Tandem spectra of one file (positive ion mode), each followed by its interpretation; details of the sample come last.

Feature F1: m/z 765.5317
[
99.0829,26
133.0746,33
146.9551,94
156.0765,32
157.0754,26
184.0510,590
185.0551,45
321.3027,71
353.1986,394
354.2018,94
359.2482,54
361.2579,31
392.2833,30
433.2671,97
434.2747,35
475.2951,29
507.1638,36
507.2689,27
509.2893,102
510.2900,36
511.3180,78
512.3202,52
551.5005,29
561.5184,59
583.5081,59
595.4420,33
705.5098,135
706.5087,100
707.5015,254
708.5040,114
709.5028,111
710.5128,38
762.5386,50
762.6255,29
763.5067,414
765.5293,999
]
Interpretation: Neutral losses: C2H4O2 to 705.5098. By mass alone: 156.0765 C6H10N3O2+. It comes off at 579 s.

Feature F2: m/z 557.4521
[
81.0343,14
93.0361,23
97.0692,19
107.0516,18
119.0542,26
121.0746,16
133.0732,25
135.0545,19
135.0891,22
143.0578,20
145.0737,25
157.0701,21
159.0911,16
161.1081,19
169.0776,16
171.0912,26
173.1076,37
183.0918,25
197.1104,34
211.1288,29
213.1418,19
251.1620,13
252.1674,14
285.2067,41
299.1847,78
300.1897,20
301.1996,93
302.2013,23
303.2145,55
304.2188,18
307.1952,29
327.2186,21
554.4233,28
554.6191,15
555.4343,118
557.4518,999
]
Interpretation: By mass alone: 173.1076 C11H13N2+, 171.0912 C11H11N2+, 159.0911 C10H11N2+. It comes off at 581 s.

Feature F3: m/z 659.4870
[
283.1892,13
341.1997,10
343.2147,96
344.2183,26
403.2381,145
404.2402,40
514.4925,20
539.4420,105 (C34H60NaO3+)
540.4464,43
599.4643,456 (C36H64NaO5+ loss of C2H4O2)
600.4678,200
601.4712,43
656.4769,10
657.4641,27
659.4868,999 (C38H68NaO7+ precursor)
]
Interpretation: Ion formula probably C38H68NaO7+. It comes off at 587 s.

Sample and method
Species: Sarcophyton glaucum
Instrument: maXis
Material: soft coral crude extract
Extract: dichloromethane-methanol (1:1)
Latitude and longitude as deposited: 7.70 N, 134.56 E
Strain: S. glaucum clade F
Method: C18 reverse phase, ESI positive, maXis
Data set: Sarcophyton coral samples from Palau
Keywords: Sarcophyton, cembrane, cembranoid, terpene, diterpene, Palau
